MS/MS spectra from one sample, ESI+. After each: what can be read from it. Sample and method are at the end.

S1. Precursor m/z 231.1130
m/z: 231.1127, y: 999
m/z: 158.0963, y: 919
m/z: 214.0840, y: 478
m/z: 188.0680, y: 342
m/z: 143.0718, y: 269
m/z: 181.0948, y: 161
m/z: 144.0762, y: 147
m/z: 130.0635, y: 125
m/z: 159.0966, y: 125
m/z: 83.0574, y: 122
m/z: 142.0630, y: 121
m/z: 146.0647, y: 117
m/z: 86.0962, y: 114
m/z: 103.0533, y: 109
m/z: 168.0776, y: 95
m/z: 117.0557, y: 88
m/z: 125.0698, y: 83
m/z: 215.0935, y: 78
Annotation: [M+H]+ of C13H14N2O2; a weak lead is Tetrahydroharman-3-carboxylic acid, CC1NC(C(=O)O)Cc2c1[nH]c1ccccc21 or something close to it. Eluted at 71 s.
Peak assignments: 103.0533 C8H7+ | 125.0698 C6H9N2O+ | 130.0635 C9H8N+ | 158.0963 C11H12N+ (C2H3NO2 lost) | 214.0840 C13H12NO2+ (NH3 lost) | 231.1127 C13H15N2O2+ precursor
Possible structures for C13H14N2O2 [M+H]+ (probability): 31% Tetrahydroharman-3-carboxylic acid, CC1NC(C(=O)O)Cc2c1[nH]c1ccccc21 | 5% CC1Cc2c([nH]c3ccccc23)C(C(=O)O)N1 | 64% none of these

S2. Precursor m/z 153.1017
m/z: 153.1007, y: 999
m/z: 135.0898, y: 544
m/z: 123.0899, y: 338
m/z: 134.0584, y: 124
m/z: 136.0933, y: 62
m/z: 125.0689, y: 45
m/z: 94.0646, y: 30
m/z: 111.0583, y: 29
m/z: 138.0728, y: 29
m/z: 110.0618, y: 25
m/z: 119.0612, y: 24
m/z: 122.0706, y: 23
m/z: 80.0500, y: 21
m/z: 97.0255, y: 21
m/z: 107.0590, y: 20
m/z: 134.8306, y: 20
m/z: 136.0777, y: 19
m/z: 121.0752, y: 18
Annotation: Likely formula C8H12N2O ([M+H]+, ion C8H13N2O+). This scan alone may not settle the call. Eluted at 72 s.
Peak assignments: 94.0646 C6H8N+ (C2H5NO lost) | 119.0612 C7H7N2+ (CH6O lost) | 123.0899 C7H11N2+ (CH2O lost) | 135.0898 C8H11N2+ (H2O lost) | 153.1007 C8H13N2O+ precursor
Possible structures for C8H12N2O [M+H]+ (probability): 30% 2-(3,6-dimethylpyrazin-2-yl)ethanol, Cc1cnc(C)c(CCO)n1 | 6% 2-(5,6-dimethylpyrazin-2-yl)ethanol, Cc1ncc(CCO)nc1C | 5% Cc1cnc(CCO)c(C)n1 (in silico) | 59% none of these

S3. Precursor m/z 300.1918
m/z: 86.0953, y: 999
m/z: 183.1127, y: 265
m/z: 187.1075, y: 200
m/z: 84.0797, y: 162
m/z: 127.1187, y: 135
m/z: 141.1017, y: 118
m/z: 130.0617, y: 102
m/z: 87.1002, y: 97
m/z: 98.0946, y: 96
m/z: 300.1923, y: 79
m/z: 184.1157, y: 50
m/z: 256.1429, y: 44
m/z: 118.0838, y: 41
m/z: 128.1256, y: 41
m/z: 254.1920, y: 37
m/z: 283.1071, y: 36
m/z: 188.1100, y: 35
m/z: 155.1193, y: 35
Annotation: Tentative composition C14H26N3O4+. Eluted at 68 s.
Peak assignments: 84.0797 C5H10N+ | 86.0953 C5H12N+ | 98.0946 C6H12N+ | 130.0617 C4H8N3O2+ | 141.1017 C7H13N2O+ | 183.1127 C9H15N2O2+ | 187.1075 C8H15N2O3+ | 300.1923 C14H26N3O4+ precursor

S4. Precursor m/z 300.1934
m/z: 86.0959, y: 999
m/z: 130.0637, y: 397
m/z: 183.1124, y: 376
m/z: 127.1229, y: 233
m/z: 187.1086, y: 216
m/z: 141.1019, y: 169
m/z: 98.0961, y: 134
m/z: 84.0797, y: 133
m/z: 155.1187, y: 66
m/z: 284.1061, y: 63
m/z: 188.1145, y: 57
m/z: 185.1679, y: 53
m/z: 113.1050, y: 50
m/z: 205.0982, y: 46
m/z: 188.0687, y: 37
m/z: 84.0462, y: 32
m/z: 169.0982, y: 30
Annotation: Tentative composition C14H26N3O4+. Eluted at 67 s.
Peak assignments: 84.0797 C5H10N+ | 86.0959 C5H12N+ | 98.0961 C6H12N+ | 127.1229 C7H15N2+ | 130.0637 C9H8N+ | 141.1019 C7H13N2O+ | 155.1187 C8H15N2O+ | 183.1124 C9H15N2O2+ | 187.1086 C8H15N2O3+ | 205.0982 C11H13N2O2+ (C3H13NO2 lost)

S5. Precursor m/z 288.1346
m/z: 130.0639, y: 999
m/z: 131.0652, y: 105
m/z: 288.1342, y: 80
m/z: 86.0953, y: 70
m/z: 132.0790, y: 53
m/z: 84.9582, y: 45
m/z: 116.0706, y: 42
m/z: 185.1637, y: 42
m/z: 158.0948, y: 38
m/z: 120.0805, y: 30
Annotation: Tentative formulas, best first: C15H18N3O3+ 0.77. Top candidate: [M+H]+ of C15H17N3O3. Under C15H18N3O3+: main product ions: 132.0790 C9H10N+, 130.0639 C9H8N+, 116.0706 C5H10NO2+, 86.0953 C5H12N+. Eluted at 73 s.

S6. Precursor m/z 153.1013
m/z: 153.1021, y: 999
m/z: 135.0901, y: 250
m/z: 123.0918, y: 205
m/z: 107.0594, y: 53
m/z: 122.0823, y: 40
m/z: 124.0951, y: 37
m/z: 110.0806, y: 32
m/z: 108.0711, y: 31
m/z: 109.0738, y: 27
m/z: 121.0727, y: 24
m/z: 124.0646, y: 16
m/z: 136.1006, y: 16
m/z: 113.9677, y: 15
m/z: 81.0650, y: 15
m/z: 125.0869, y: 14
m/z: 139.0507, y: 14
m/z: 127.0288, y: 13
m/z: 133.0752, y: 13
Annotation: Likely formula C8H12N2O ([M+H]+, ion C8H13N2O+). This scan alone may not settle the call. Eluted at 73 s.
Peak assignments: 107.0594 C6H7N2+ (C2H6O lost) | 123.0918 C7H11N2+ (CH2O lost) | 135.0901 C8H11N2+ (H2O lost) | 153.1021 C8H13N2O+ precursor
Possible structures for C8H12N2O [M+H]+ (probability): 16% 2-(3,6-dimethylpyrazin-2-yl)ethanol, Cc1cnc(C)c(CCO)n1 | 4% Cc1cnc(CCO)c(C)n1 (in silico) | 3% 2-(5,6-dimethylpyrazin-2-yl)ethanol, Cc1ncc(CCO)nc1C | 77% none of these

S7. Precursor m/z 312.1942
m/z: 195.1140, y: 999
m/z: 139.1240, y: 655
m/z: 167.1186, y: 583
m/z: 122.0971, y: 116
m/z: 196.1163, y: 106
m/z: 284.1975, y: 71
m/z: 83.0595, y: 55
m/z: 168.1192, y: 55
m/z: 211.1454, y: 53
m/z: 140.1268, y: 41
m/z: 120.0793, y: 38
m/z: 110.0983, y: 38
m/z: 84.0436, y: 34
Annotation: By mass alone: 139.1240 C8H15N2+, 122.0971 C8H12N+. Eluted at 64 s.

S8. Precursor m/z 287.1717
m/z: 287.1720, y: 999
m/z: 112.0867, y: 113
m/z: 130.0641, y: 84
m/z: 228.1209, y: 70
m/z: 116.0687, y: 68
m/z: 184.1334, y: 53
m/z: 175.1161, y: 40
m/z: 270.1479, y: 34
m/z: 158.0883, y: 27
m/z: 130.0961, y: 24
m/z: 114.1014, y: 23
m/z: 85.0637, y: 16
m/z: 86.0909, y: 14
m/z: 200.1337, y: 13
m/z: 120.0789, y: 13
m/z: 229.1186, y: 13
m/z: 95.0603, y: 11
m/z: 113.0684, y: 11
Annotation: Tentative composition C12H23N4O4+. Eluted at 68 s.
Peak assignments: 85.0637 C5H9O+ | 95.0603 C5H7N2+ | 112.0867 C5H10N3+ | 114.1014 C5H12N3+ | 120.0789 C8H10N+ | 130.0641 C9H8N+ | 130.0961 C5H12N3O+ | 184.1334 C10H18NO2+ | 229.1186 C10H17N2O4+ (C2H6N2 lost) | 287.1720 C12H23N4O4+ precursor

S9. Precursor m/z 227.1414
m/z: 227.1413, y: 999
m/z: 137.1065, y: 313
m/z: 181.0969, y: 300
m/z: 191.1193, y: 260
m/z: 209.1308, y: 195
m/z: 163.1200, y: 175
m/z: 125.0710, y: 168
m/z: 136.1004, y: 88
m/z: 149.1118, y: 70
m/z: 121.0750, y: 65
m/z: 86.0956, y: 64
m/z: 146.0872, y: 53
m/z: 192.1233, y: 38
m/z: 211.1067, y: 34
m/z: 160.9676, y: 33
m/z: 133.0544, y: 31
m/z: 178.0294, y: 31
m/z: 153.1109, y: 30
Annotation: Neutral losses: H2O to 209.1308, 2 H2O to 191.1193. Tentative formulas, best first: C11H19N2O3+ 0.12. Eluted at 64 s.

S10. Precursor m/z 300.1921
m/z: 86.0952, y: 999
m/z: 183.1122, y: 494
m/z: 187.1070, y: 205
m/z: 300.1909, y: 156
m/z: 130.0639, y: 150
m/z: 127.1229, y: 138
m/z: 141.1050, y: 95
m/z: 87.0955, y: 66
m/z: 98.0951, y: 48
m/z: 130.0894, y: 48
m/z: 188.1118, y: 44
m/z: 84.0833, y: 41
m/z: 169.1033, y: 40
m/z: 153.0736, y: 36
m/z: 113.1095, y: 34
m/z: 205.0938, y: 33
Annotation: Tentative composition C14H26N3O4+. Eluted at 70 s.
Peak assignments: 86.0952 C5H12N+ | 98.0951 C6H12N+ | 127.1229 C7H15N2+ | 130.0639 C9H8N+ | 183.1122 C9H15N2O2+ | 187.1070 C8H15N2O3+ | 300.1909 C14H26N3O4+ precursor

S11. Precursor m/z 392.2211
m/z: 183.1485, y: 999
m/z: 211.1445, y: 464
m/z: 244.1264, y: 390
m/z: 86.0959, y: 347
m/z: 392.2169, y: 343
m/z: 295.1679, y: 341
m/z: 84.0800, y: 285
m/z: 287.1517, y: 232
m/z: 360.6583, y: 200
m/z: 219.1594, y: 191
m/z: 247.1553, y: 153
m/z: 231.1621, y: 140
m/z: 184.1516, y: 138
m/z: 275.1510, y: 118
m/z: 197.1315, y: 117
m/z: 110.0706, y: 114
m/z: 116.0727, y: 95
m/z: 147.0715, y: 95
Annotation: Likely formula C20H29N3O5 ([M+H]+, ion C20H30N3O5+). This scan alone may not settle the call. Eluted at 64 s.
Peak assignments: 84.0800 C5H10N+ | 86.0959 C5H12N+ | 110.0706 C5H8N3+ | 183.1485 C10H19N2O+ | 197.1315 C15H17+ | 211.1445 C11H19N2O2+ | 219.1594 C11H23O4+ | 244.1264 C10H18N3O4+ | 247.1553 C12H23O5+
Possible structures for C20H29N3O5 [M+H]+ (probability): 10% Pro-Leu-Tyr, CC(C)CC(NC(=O)C1CCCN1)C(=O)NC(Cc1ccc(O)cc1)C(=O)O | 5% Pro-Ile-Tyr, CCC(C)C(NC(=O)C1CCCN1)C(=O)NC(Cc1ccc(O)cc1)C(=O)O | 85% none of these

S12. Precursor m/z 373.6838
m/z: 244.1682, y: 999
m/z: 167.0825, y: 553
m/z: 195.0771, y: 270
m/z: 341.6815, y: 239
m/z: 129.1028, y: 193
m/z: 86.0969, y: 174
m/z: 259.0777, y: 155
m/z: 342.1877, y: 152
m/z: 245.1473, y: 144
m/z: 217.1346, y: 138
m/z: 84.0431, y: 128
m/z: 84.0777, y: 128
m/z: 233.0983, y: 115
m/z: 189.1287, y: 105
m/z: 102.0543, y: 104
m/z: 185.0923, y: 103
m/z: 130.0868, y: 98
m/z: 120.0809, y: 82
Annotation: By mass alone: 120.0809 C8H10N+, 102.0543 C4H8NO2+, 86.0969 C5H12N+. Commonly read as 86.0969 (leucine or isoleucine immonium), though other structures fit. Eluted at 64 s.

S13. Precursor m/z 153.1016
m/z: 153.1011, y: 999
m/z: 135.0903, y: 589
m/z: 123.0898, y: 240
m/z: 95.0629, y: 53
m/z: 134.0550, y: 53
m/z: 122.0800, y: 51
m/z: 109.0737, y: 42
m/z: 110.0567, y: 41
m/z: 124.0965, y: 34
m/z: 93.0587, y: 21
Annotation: Likely formula C8H12N2O ([M+H]+, ion C8H13N2O+). This scan alone may not settle the call. Eluted at 71 s.
Peak assignments: 123.0898 C7H11N2+ (CH2O lost) | 135.0903 C8H11N2+ (H2O lost) | 153.1011 C8H13N2O+ precursor
Possible structures for C8H12N2O [M+H]+ (probability): 18% 2-(3,6-dimethylpyrazin-2-yl)ethanol, Cc1cnc(C)c(CCO)n1 | 5% Cc1cnc(CCO)c(C)n1 (in silico) | 3% 2-(5,6-dimethylpyrazin-2-yl)ethanol, Cc1ncc(CCO)nc1C | 74% none of these

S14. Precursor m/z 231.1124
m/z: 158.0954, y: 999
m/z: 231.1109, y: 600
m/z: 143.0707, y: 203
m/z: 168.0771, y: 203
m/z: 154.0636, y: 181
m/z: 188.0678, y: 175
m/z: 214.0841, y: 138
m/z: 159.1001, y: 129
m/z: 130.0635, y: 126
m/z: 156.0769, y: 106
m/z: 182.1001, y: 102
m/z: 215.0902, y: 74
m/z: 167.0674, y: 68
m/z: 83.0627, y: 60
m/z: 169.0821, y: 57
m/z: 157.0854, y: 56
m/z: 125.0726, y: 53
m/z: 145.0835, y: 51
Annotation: Likely Tetrahydroharman-3-carboxylic acid, CC1NC(C(=O)O)Cc2c1[nH]c1ccccc21 (C13H14N2O2, [M+H]+). Likely class: Harmala alkaloids. This scan alone may not settle the call. Eluted at 72 s.
Peak assignments: 130.0635 C9H8N+ indolylmethyl (quinolinium) | 154.0636 C11H8N+ (C2H7NO2 lost) | 158.0954 C11H12N+ (C2H3NO2 lost) | 214.0841 C13H12NO2+ (NH3 lost) | 231.1109 C13H15N2O2+ precursor
Possible structures for C13H14N2O2 [M+H]+ (probability): 80% Tetrahydroharman-3-carboxylic acid, CC1NC(C(=O)O)Cc2c1[nH]c1ccccc21 | 20% none of these

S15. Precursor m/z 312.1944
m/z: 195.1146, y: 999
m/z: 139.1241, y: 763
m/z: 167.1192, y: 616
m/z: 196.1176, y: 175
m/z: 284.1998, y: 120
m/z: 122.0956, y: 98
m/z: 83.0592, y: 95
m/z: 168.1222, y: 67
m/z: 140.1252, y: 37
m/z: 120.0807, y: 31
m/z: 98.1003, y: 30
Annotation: Neutral losses: CO to 284.1998. By mass alone: 167.1192 C9H15N2O+, 139.1241 C8H15N2+. Eluted at 65 s.

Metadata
Species named by the depositors: Escherichia coli
Instrument: maXis 4G
Preparation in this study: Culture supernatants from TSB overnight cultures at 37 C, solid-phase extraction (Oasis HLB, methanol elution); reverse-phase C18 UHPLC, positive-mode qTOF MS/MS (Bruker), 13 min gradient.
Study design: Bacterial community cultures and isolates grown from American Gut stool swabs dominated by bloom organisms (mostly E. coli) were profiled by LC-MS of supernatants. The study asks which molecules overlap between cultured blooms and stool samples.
Extract: solid-phase extraction, methanol eluate
Material: culture supernatant
Medium: tryptic soy broth
Project: AMG Bloom Attack
Tags: bacteria, cultures, bloom
Repository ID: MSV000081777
